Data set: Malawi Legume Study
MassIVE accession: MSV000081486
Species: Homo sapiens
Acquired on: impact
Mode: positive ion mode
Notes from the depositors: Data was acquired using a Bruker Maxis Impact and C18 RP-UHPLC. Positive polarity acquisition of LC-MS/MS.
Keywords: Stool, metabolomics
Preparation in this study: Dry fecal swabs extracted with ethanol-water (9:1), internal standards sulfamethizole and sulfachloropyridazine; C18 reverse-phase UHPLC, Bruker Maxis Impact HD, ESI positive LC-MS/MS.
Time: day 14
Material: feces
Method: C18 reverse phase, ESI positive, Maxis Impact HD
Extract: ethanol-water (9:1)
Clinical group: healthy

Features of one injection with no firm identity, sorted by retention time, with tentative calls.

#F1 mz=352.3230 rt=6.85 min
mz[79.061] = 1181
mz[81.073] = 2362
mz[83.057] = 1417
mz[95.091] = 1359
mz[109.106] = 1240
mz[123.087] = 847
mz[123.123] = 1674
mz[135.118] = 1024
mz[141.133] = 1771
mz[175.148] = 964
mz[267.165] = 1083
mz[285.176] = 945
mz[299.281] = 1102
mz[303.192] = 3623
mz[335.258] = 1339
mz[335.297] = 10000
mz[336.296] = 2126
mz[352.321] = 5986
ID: Ion formula probably C22H42NO2+. A better scan would help confirm this.

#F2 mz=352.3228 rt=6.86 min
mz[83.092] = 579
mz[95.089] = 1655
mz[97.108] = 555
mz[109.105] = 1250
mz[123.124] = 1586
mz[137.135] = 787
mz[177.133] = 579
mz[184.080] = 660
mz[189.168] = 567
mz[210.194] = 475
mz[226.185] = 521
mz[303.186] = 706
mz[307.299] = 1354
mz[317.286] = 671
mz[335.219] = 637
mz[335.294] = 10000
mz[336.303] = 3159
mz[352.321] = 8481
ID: Ion formula probably C22H42NO2+.
Peak assignments: 307.299 C21H39O+; 317.286 C22H37O+; 335.294 C22H39O2+; 352.321 C22H42NO2+ (precursor)

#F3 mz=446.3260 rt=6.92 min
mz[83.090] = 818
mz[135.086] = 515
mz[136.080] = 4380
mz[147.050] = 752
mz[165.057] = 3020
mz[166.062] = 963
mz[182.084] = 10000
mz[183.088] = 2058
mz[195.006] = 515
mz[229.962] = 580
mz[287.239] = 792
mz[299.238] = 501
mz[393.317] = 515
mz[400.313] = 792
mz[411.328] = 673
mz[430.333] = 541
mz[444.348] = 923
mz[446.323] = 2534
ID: Ion formula C27H44NO4+; adduct and structure open. A better scan would help confirm this. Some main peaks are unassigned, so the spectrum may be mixed.

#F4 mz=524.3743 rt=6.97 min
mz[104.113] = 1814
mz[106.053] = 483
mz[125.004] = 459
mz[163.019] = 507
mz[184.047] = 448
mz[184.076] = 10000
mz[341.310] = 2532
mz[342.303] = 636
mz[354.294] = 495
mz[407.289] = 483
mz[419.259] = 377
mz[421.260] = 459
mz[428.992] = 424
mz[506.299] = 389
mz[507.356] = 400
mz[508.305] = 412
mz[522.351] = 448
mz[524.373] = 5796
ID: Ion formula probably C26H55NO7P+.
Peak assignments: 184.076 C12H10NO+; 342.303 C20H40NO3+; 407.289 C21H44O5P+; 524.373 C26H55NO7P+ (precursor)

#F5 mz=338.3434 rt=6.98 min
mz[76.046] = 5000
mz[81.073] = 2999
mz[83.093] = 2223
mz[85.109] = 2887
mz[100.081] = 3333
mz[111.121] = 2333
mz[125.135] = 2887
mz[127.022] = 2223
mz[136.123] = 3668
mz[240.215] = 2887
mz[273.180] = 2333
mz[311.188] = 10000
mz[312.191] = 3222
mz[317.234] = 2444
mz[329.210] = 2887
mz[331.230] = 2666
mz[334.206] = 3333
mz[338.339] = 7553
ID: Ion formula probably C22H44NO+. A better scan would help confirm this.

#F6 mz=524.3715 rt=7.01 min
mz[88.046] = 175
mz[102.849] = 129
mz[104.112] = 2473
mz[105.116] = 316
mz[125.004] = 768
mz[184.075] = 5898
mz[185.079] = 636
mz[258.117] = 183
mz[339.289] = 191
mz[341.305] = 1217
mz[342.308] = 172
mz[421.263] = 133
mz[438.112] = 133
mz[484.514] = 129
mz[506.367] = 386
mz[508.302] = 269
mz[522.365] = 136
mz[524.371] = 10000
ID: Ion formula C26H55NO7P+; adduct and structure open. Likely class: Glycerophospholipids. A better scan would help confirm this.
Peak assignments: 184.075 C12H10NO+; 341.305 C21H41O3+; 524.371 C26H55NO7P+ (precursor)

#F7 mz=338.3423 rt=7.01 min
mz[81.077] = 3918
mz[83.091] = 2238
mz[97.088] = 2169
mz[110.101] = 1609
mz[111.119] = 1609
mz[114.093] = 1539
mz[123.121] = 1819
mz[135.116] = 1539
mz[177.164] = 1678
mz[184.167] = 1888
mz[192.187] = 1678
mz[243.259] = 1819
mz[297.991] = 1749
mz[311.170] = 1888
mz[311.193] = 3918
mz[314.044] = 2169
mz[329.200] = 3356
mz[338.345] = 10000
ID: Ion formula probably C22H44NO+. A better scan would help confirm this.

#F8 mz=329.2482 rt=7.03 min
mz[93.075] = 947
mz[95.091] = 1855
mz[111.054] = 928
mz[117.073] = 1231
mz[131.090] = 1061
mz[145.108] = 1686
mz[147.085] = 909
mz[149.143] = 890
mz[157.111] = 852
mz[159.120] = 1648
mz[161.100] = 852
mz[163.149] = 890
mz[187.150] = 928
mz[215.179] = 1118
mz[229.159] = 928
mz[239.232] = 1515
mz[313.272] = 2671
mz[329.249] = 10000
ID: Ion formula probably C22H33O2+. Some main peaks are unassigned, so the spectrum may be mixed.

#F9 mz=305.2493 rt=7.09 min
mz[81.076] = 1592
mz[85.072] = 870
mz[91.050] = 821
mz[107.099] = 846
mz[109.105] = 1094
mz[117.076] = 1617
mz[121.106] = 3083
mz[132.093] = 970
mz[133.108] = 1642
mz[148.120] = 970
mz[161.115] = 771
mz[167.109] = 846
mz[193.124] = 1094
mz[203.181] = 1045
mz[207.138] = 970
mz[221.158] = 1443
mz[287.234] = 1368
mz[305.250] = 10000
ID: Ion formula probably C20H33O2+.

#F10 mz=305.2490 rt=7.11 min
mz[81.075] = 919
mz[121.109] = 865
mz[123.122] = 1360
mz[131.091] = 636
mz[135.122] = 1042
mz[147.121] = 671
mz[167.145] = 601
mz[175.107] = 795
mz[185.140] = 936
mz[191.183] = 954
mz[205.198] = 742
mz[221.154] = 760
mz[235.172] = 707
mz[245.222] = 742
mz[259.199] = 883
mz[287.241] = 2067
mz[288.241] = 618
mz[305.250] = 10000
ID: Ion formula probably C20H33O2+.

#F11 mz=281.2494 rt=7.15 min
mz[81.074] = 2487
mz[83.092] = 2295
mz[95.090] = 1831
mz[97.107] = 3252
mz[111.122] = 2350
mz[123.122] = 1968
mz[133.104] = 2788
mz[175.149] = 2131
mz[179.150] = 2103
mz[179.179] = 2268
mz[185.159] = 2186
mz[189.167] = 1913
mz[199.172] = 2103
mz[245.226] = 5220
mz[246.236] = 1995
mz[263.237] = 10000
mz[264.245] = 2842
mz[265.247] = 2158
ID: Ion formula C18H33O2+; adduct and structure open. Some main peaks are unassigned, so the spectrum may be mixed.

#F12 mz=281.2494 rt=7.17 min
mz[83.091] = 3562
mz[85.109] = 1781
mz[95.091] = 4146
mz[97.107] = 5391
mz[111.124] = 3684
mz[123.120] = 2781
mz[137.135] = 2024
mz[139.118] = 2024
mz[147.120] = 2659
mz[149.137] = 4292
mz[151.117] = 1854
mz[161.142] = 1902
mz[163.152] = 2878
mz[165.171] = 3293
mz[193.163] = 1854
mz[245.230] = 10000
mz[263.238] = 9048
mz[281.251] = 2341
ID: Ion formula probably C18H33O2+. Some main peaks are unassigned, so the spectrum may be mixed.

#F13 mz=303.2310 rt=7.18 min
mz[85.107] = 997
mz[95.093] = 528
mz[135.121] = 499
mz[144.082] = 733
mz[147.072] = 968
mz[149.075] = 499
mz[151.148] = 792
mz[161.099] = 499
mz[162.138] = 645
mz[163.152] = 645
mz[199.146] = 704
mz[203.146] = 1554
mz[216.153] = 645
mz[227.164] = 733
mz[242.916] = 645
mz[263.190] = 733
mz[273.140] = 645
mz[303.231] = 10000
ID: Ion formula probably C18H32NaO2+. A better scan would help confirm this.

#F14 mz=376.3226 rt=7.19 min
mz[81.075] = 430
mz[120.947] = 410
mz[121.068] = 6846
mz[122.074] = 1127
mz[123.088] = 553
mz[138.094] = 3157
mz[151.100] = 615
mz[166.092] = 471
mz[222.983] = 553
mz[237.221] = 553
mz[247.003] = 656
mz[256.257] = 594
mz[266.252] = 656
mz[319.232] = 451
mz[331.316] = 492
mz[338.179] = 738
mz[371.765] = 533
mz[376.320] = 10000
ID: Ion formula probably C24H42NO2+.

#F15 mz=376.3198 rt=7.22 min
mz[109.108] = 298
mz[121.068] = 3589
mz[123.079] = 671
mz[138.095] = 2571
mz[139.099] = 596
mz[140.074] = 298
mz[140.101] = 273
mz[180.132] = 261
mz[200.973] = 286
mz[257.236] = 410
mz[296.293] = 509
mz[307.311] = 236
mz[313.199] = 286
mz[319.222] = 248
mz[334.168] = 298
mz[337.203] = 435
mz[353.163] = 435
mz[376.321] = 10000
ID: Ion formula probably C24H42NO2+.
